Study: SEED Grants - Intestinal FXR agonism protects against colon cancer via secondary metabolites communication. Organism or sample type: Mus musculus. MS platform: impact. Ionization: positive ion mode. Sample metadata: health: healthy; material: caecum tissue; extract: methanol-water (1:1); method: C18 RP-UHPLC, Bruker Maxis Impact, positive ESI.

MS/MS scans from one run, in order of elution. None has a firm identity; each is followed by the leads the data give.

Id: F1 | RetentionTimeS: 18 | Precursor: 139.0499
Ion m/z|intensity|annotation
81.045|0.064|C4H5N2+ (C2H2O2 lost)
93.045|1.000|C5H5N2+ (CH2O2 lost)
94.048|0.106|
94.089|0.057|
95.059|0.329|C5H7N2+ (CO2 lost)
96.065|0.132|
110.034|0.062|
112.037|0.065|
120.036|0.076|
121.040|0.850|C6H5N2O+ (H2O lost)
121.081|0.079|
122.043|0.144|
122.081|0.064|
137.041|0.078|
139.051|0.173|precursor
-> [M+H]+ of C6H6N2O2, probably Urocanic acid, O=C(O)C=Cc1cnc[nH]1. Class: Azoles.
Ranked candidates for C6H6N2O2 [M+H]+: 80% Urocanic acid, O=C(O)C=Cc1cnc[nH]1 | 6% 2-(1H-pyrimidin-6-ylidene)acetic acid, O=C(O)C=C1C=CN=CN1 | 14% none of these

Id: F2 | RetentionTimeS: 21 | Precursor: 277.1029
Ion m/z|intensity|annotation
84.047|0.286|
96.044|0.193|C5H6NO+
114.057|0.116|
126.054|0.217|C6H8NO2+
128.069|0.219|
130.050|0.219|C5H8NO3+
132.100|0.115|
138.055|1.000|C7H8NO2+
139.060|0.084|
144.065|0.431|C6H10NO3+
144.100|0.155|
145.075|0.084|C9H9N2+
146.034|0.077|
152.067|0.085|
153.040|0.129|C4H9O6+
163.061|0.259|
199.056|0.096|C4H11N2O7+ (C6H6 lost)
217.066|0.164|
-> Tentatively .gamma.-Glutamyl-L-glutamic Acid, NC(CCC(=O)NC(CCC(=O)O)C(=O)O)C(=O)O or a related isomer (C10H16N2O7, [M+H]+). A better scan would help confirm this.
Ranked candidates for C10H16N2O7 [M+H]+: 8% .gamma.-Glutamyl-L-glutamic Acid, NC(CCC(=O)NC(CCC(=O)O)C(=O)O)C(=O)O | 4% Glu-glu, NC(CCC(=O)O)C(=O)NC(CCC(=O)O)C(=O)O | 88% none of these

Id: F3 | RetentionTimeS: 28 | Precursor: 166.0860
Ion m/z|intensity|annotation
77.041|0.029|
91.054|0.095|C7H7+ (C2H5NO2 lost)
93.070|0.035|
102.047|0.022|
103.055|1.000|C8H7+ (CH5NO2 lost)
104.057|0.142|
107.051|0.024|
108.054|0.014|
110.036|0.022|
118.067|0.032|
119.072|0.024|
120.081|0.934|C8H10N+ (CH2O2 lost)
121.085|0.118|
-> [M+H]+ of C9H11NO2; best candidate, uncertain: Phenylalanine, NC(Cc1ccccc1)C(=O)O.
Ranked candidates for C9H11NO2 [M+H]+: 67% Phenylalanine, NC(Cc1ccccc1)C(=O)O | 33% none of these

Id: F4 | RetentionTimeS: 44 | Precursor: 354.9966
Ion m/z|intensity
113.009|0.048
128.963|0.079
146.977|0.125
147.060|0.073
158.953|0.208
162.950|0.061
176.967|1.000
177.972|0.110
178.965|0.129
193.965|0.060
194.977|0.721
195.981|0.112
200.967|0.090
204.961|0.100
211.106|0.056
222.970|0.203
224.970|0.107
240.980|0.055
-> Reads as inorganic or metal-containing ion.

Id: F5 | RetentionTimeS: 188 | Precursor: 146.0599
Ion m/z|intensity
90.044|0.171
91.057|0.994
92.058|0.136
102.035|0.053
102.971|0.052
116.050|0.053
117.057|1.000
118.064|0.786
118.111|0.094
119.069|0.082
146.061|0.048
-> The ion is C9H8NO+. A better scan would help confirm this.

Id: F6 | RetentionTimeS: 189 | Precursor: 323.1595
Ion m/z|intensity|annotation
97.079|0.043|
101.060|0.044|C5H9O2+
120.087|0.046|
122.061|0.054|
123.058|0.063|
124.075|0.232|C7H10NO+
126.091|0.043|C7H12NO+
136.076|0.722|C8H10NO+
138.090|0.063|
164.071|1.000|C9H10NO2+
165.073|0.096|
177.084|0.046|
181.053|0.042|
182.080|0.132|C9H12NO3+
201.038|0.041|
218.119|0.044|
262.117|0.116|
302.152|0.047|
-> Likely formula C16H22N2O5 ([M+H]+, ion C16H23N2O5+). A better scan would help confirm this.

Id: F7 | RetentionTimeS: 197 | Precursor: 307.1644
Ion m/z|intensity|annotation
91.056|0.048|
110.071|0.057|
124.080|0.048|
124.094|0.048|
136.076|0.788|C8H10NO+
138.090|0.464|
139.092|0.051|
148.080|0.051|
152.071|0.065|
164.071|1.000|C9H10NO2+
165.070|0.091|C13H9+
174.064|0.048|
180.100|0.047|
186.127|0.045|C13H16N+
190.046|0.082|
218.112|0.059|
241.096|0.044|C14H13N2O2+ (C2H10O2 lost)
281.149|0.045|C14H21N2O4+ (C2H2 lost)
-> Tentative composition C16H23N2O4+. A better scan would help confirm this.

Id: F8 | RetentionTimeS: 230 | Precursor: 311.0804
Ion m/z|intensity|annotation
92.050|0.124|C6H6N+ (piece *c1ccc(N)cc1)
108.045|0.430|C6H6NO+
109.046|0.035|
110.061|0.032|
127.050|0.056|C5H7N2O2+
141.054|0.072|C7H9O3+
154.061|0.131|C6H8N3O2+ (piece *Nc1cc(OC)nc(OC)n1)
155.068|0.068|
156.011|0.293|C6H6NO2S+ (piece *S(=O)(=O)c1ccc(N)cc1)
156.076|1.000|C6H10N3O2+ (piece *Nc1cc(OC)nc(OC)n1)
157.013|0.034|
157.049|0.039|
157.079|0.086|
173.058|0.167|C9H7N3O+•
218.022|0.068|C6H8N3O4S+ (piece *S(=O)(=O)Nc1cc(OC)nc(OC)n1)
230.081|0.085|
245.104|0.107|C12H13N4O2+ (H2O2S lost)
311.080|0.135|precursor
-> [M+H]+ of C12H14N4O4S, probably Sulfadimethoxine, COc1cc(NS(=O)(=O)c2ccc(N)cc2)nc(OC)n1. Class: Benzene and substituted derivatives.
Ranked candidates for C12H14N4O4S [M+H]+: 78% Sulfadimethoxine, COc1cc(NS(=O)(=O)c2ccc(N)cc2)nc(OC)n1 | 9% sulphamoprine, COc1cc(OC)nc(NS(=O)(=O)c2ccc(N)cc2)n1 | 5% Sulfadoxine, COc1ncnc(NS(=O)(=O)c2ccc(N)cc2)c1OC | 8% none of these

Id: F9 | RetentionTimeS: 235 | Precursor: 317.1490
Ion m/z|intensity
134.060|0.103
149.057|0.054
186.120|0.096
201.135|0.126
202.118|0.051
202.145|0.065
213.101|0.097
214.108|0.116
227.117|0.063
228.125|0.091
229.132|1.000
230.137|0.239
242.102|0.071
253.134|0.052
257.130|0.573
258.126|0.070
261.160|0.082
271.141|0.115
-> Likely formula C17H20N2O4 ([M+H]+, ion C17H21N2O4+).

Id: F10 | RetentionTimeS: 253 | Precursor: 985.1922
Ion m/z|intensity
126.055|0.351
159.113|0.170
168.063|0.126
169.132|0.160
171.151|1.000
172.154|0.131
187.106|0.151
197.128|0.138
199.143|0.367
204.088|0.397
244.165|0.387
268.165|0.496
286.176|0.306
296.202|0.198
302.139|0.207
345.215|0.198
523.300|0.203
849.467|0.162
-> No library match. No formula scored well. By mass alone: 159.113 C7H15N2O2+, 126.055 C6H8NO2+.

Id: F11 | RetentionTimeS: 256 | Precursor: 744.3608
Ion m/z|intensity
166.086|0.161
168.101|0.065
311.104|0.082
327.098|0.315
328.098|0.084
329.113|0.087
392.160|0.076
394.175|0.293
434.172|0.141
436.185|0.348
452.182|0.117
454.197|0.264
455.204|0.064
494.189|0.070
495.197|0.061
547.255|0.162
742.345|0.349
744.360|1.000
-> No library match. No formula scored well. By mass alone: 166.086 C9H12NO2+.

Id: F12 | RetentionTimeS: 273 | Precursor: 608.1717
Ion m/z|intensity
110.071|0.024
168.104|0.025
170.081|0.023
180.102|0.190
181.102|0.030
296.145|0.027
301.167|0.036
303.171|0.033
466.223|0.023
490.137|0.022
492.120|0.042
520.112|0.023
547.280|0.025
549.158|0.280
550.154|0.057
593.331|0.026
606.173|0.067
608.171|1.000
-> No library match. No formula scored well. By mass alone: 170.081 C8H12NO3+, 110.071 C5H8N3+.

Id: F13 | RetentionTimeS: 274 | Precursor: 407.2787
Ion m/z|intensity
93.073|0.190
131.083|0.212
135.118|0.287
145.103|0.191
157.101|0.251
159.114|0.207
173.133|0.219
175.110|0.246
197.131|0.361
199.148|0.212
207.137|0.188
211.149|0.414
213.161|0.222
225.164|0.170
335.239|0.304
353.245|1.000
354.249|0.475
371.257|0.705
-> Likely formula C24H38O5 ([M+H]+, ion C24H39O5+).

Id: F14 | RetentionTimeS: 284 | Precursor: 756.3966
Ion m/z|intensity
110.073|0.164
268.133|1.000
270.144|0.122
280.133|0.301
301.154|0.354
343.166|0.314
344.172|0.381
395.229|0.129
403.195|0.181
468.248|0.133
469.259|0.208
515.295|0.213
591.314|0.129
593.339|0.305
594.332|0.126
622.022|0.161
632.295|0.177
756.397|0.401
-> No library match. No formula scored well.

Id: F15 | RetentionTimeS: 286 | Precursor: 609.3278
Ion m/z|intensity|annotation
120.084|0.066|
126.091|0.065|C7H12NO+
148.075|0.370|C9H10NO+
149.083|0.076|
150.092|0.134|C9H12NO+
166.086|1.000|C9H12NO2+
167.088|0.064|
168.100|0.253|C7H12N4O+•
169.105|0.083|
233.163|0.074|
273.161|0.153|
275.173|0.078|
291.171|0.303|C19H21N3+•
293.185|0.248|C16H25N2O3+
341.147|0.065|
357.140|0.074|C14H21N4O7+
482.233|0.060|C31H32NO4+
488.771|0.071|
-> Likely formula C33H44N4O7 ([M+H]+, ion C33H45N4O7+). Class: Tetrapyrroles and derivatives.
Ranked candidates for C33H44N4O7 [M+H]+: 6% CCC1=C(C)C(Cc2[nH]c(Cc3[nH]c(CC4NC(=O)C(C)=C4CCO)c(C)c3CCC(=O)O)c(CCC(=O)O)c2C)NC1=O | 5% CCC1C(=O)NC(Cc2[nH]c(Cc3[nH]c(C=C4NC(=O)C(C)C4CC)c(C)c3CCC(=O)O)c(CCC(=O)O)c2C)C1=CO | 4% CCC1=C(C)C(O)(Cc2[nH]c(Cc3[nH]c(C=C4NC(=O)C(C)C4CC)c(C)c3CCC(=O)O)c(CCC(=O)O)c2C)NC1=O | 85% none of these
